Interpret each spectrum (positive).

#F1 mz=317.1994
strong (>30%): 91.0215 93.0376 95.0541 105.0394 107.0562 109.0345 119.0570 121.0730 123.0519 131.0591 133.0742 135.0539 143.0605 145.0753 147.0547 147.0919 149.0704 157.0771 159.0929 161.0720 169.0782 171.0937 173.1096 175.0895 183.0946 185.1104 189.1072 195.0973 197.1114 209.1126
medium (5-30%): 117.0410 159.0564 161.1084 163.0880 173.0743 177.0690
Unassigned. Retention 146 s.

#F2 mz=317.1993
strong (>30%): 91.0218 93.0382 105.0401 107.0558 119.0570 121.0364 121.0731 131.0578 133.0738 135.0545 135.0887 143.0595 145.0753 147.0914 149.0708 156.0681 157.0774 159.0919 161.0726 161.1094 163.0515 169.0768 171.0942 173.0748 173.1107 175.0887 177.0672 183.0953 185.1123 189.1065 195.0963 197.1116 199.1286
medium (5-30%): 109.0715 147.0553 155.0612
Unassigned. Retention 144 s.

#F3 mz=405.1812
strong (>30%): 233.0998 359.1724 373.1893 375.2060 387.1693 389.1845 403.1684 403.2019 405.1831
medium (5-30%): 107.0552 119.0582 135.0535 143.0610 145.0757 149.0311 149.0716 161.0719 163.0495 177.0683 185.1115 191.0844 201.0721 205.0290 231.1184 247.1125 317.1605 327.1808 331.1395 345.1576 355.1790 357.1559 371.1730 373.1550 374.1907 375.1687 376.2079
Losses from the precursor: H2O to 387.1693, CH4O to 373.1550. Retention 153 s.

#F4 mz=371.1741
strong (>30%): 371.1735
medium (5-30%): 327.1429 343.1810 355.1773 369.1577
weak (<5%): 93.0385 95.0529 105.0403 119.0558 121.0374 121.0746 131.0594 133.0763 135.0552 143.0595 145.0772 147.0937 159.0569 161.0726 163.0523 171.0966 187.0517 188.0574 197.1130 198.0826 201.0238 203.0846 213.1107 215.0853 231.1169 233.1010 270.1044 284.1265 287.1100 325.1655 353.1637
Losses from the precursor: H2O to 353.1637. Retention 152 s.

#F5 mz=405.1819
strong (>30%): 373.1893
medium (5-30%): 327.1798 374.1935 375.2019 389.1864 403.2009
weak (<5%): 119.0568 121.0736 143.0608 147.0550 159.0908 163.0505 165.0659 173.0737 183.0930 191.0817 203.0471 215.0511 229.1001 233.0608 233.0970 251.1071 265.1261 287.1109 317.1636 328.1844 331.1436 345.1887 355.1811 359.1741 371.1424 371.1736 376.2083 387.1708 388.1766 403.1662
The ion is C24H25N2O4+. A better scan would help confirm this. Retention 155 s.

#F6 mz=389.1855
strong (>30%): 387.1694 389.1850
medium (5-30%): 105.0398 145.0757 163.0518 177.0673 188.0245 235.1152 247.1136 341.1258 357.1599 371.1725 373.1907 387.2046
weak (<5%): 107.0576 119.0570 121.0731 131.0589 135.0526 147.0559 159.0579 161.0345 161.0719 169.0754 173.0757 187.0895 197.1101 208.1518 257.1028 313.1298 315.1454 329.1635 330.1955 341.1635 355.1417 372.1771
Losses from the precursor: C2H4O2 to 329.1635. Retention 145 s.

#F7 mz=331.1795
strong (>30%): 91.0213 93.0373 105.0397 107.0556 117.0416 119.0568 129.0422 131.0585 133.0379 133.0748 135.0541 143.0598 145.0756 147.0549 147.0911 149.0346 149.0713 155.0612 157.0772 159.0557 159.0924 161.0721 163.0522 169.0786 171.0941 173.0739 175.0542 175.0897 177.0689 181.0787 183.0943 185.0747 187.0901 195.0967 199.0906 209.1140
Low-mass fragments fit 147.0549 C8H7N2O+. Retention 141 s.

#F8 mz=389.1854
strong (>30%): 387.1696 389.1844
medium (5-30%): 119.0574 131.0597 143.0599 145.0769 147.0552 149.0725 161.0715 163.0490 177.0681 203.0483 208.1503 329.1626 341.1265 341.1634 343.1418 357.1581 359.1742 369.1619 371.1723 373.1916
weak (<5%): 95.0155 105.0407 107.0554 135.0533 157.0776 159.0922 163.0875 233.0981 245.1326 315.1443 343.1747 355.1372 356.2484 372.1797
Losses from the precursor: CH2O to 359.1742, CH4O to 357.1581, C2H6O to 343.1418, C2H4O2 to 329.1626. Retention 151 s.

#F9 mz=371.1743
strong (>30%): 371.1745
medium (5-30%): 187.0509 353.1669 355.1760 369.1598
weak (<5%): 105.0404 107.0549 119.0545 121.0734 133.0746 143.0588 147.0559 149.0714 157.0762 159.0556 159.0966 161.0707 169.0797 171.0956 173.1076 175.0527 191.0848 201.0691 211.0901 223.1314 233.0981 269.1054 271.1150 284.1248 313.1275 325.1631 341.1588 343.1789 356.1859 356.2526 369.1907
Losses from the precursor: CO to 343.1789. Low-mass fragments fit 173.1076 C11H13N2+. Retention 150 s.

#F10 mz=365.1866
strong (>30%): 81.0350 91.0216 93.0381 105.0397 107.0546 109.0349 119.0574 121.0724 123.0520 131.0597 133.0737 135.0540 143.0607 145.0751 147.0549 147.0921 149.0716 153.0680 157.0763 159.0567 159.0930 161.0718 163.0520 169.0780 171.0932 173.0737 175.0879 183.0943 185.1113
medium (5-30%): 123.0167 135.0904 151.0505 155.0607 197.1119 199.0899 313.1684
Low-mass fragments fit 155.0607 C10H7N2+, 147.0549 C8H7N2O+. Retention 140 s.

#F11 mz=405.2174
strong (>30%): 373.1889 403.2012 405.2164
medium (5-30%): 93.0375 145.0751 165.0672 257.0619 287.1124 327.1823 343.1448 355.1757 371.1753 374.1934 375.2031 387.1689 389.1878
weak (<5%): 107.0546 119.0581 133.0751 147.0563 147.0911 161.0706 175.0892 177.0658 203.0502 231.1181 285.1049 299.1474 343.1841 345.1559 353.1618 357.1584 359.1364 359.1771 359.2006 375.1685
Tentative composition C25H29N2O3+. Another ion of the same compound would help confirm this. Retention 158 s.

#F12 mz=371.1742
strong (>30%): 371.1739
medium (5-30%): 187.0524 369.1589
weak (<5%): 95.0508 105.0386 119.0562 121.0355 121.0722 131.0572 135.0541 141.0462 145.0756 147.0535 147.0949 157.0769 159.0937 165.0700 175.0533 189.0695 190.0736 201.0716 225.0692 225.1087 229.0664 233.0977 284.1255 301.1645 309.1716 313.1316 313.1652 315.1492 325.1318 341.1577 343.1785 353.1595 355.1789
Losses from the precursor: CO to 343.1785, C2H6O to 325.1318. Retention 149 s.

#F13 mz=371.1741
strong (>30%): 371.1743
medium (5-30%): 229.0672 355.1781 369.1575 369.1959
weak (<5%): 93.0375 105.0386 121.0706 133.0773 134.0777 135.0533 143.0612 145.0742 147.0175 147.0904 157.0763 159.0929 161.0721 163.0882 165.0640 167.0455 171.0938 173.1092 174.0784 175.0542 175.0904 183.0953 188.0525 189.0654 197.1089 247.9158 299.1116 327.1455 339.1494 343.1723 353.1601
Unknown. Retention 144 s.

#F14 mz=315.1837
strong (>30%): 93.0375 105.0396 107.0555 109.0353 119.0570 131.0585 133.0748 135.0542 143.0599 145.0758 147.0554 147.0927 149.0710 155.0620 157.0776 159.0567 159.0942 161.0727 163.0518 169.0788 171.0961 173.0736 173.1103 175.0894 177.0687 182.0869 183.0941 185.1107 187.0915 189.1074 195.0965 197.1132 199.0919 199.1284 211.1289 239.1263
No annotation. Retention 152 s.

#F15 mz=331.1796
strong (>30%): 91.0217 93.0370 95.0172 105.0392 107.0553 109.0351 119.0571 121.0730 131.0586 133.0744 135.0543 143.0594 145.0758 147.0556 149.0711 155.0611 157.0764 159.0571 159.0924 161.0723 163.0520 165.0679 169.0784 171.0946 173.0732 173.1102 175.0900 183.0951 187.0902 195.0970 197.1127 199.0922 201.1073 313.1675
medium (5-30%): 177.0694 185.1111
Losses from the precursor: H2O to 313.1675. Retention 150 s.

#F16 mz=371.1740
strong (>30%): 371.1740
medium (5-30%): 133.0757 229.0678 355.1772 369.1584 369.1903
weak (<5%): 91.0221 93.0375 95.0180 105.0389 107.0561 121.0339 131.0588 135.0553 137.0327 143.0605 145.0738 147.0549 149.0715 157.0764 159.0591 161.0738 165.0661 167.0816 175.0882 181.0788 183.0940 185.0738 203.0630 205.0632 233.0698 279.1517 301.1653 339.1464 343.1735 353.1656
Losses from the precursor: CH4O to 339.1464. Low-mass fragments fit 167.0816 C8H11N2O2+, 147.0549 C8H7N2O+. Retention 146 s.

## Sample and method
Organism or sample type: Lobophytum sp.
MS platform: maXis
Material: soft coral extract
Study: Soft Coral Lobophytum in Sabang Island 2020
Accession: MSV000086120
